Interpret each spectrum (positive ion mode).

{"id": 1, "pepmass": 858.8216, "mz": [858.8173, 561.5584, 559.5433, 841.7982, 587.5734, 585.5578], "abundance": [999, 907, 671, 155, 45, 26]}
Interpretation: Mass differences fit NH3 to 841.7982. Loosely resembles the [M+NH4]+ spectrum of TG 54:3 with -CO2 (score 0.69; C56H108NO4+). Retention time: 11.2 min.

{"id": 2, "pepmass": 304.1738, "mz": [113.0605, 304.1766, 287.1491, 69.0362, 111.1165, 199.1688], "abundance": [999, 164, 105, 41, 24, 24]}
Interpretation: Tentatively C=C(C)C(=O)OCCOCCOCCOC(=O)C(=C)C or a related isomer (C14H22O6, [M+NH4]+). Estimated probability 0.52. Retention time: 11.6 min.
Assigned peaks: m/z 304.1766 C14H26NO6+ precursor; m/z 287.1491 C14H23O6+ (NH3 lost); m/z 113.0605 C6H9O2+
Ranked candidates for C14H22O6 [M+NH4]+: C=C(C)C(=O)OCCOCCOCCOC(=O)C(=C)C, p=0.47; not listed, p=0.53

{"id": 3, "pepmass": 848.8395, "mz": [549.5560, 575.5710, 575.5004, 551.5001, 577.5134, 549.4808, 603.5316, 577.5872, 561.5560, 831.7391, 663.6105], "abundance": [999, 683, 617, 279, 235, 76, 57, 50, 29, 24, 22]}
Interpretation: Best ion formula, uncertain: C55H110NO4+. This ion alone may not settle the call. Retention time: 11.6 min.

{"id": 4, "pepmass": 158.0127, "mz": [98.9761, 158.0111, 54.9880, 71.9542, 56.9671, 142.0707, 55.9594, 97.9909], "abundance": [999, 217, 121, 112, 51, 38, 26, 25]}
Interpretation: Reads as inorganic or metal-containing ion. Estimated probability 0.80. Retention time: 11.5 min.

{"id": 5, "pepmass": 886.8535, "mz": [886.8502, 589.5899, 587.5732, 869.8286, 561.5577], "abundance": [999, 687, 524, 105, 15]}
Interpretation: Mass differences fit NH3 to 869.8286. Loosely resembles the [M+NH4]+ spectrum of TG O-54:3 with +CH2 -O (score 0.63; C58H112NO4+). Retention time: 11.5 min.

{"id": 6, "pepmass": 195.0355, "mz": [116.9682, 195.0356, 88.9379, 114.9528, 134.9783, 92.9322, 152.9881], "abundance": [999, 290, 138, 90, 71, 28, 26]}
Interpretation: Reads as inorganic or metal-containing ion. Estimated probability 0.80. Retention time: 11.4 min.

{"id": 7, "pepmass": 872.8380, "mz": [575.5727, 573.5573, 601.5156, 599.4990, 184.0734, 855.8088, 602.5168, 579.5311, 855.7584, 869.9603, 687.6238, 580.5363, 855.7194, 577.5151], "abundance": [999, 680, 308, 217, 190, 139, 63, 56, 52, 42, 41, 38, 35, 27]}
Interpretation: Best ion formula, uncertain: C57H110NO4+. This ion alone may not settle the call. Estimated probability 0.79. Retention time: 11.4 min.
Assigned peaks: m/z 579.5311 C37H71O4+; m/z 575.5727 C39H75O2+; m/z 573.5573 C39H73O2+; m/z 184.0734 C9H12O4+•

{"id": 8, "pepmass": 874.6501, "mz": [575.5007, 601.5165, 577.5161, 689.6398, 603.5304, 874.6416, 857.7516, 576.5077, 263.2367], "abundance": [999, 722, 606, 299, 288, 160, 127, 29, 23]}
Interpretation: Best ion formula, uncertain: C48H93NO10P+. Estimated probability 0.69. Retention time: 11.2 min.
Assigned peaks: m/z 601.5165 C39H69O4+; m/z 577.5161 C37H69O4+; m/z 575.5007 C37H67O4+

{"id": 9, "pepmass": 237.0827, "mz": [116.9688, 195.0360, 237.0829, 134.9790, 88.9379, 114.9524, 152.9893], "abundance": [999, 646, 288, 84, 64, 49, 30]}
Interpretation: Likely calcium adduct ion: CaC8H21O3S+. Estimated probability 0.93. Retention time: 11.3 min.

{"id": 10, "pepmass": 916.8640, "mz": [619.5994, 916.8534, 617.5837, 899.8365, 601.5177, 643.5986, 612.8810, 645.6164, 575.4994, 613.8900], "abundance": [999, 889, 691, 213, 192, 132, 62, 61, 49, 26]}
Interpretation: Best ion formula, uncertain: C59H114NO5+. Retention time: 11.3 min.
Assigned peaks: m/z 645.6164 C43H81O3+; m/z 643.5986 C43H79O3+; m/z 619.5994 C41H79O3+; m/z 617.5837 C41H77O3+

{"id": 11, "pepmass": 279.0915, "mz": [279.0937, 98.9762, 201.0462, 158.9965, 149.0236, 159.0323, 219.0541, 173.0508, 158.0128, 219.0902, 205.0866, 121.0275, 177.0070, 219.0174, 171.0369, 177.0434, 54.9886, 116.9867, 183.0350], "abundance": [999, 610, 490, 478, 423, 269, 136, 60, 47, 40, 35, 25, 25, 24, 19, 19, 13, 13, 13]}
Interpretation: Ion formula C18H16OP+; adduct and structure open. Much of the strong signal is not assigned to this ion. Retention time: 11.7 min.

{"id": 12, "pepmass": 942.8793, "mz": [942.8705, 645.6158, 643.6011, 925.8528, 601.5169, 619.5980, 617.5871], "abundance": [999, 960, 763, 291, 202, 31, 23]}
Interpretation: Mass differences fit NH3 to 925.8528. Retention time: 11.3 min.

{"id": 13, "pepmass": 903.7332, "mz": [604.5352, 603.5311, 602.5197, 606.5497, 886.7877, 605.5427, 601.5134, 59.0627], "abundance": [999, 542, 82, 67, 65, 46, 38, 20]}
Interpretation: Best ion formula, uncertain: C57H100NaO6+. This ion alone may not settle the call. Retention time: 11.7 min.

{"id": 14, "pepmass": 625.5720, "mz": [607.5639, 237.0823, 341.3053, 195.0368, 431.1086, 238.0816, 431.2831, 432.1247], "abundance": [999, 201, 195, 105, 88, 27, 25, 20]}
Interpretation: Best ion formula, uncertain: C39H77O5+. Retention time: 11.3 min.
Assigned peaks: m/z 607.5639 C39H75O4+ (H2O lost); m/z 341.3053 C21H41O3+

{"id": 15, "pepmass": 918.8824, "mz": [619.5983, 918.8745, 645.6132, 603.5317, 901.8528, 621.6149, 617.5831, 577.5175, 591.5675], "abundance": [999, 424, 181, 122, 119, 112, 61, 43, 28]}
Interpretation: Best ion formula, uncertain: C59H116NO5+. This scan alone may not settle the call. Retention time: 11.5 min.

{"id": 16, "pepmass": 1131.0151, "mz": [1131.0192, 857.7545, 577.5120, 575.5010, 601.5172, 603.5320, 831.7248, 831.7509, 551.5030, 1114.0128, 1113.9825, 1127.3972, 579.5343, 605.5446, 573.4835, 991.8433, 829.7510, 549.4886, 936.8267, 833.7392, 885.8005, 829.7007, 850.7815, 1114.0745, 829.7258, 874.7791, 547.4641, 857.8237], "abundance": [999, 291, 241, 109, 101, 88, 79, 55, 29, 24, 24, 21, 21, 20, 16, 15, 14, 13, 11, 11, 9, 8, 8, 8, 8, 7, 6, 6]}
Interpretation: Ion C71H136NO8+, likely [M+NH4]+ of C71H132O8; structure open. Retention time: 11.4 min.

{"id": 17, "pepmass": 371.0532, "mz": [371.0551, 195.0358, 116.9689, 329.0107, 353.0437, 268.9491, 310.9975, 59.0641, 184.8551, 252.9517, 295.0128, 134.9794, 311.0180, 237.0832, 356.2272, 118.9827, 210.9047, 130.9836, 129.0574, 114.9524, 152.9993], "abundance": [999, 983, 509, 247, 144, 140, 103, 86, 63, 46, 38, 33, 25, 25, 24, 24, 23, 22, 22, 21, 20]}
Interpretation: Reads as metal adduct ion. Estimated probability 0.78. Retention time: 11.3 min.

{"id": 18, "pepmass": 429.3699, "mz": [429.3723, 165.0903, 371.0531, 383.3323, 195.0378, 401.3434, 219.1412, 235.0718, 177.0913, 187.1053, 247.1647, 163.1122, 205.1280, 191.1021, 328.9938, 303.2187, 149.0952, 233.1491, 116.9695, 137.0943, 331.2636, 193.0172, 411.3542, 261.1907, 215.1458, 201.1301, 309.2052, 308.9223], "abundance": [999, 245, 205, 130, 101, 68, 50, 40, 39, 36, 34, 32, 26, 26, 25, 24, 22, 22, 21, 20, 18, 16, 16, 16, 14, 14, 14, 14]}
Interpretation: Ion C29H49O2+, likely [M+H]+ of C29H48O2; structure open. Retention time: 11.4 min.

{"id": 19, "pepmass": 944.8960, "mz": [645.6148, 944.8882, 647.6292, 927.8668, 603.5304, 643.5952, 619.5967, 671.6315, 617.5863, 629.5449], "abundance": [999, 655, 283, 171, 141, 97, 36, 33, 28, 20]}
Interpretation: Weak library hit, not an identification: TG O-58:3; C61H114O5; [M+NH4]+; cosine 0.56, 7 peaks. Retention time: 11.6 min.

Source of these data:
Sample origin: Mus musculus
Study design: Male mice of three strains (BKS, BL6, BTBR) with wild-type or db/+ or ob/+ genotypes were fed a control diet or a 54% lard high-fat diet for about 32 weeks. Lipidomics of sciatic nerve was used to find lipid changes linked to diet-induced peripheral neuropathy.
Treatment: high-fat diet (54% kcal lard)
Method: QTOF positive mode
Strain: BTBR
Material: sciatic nerve
Time: 36 weeks of age
Genotype: ob/+ heterozygote
Dataset: Metabolomics Workbench ST000780 - GNPS - High fat diet and sciatic nerves functions
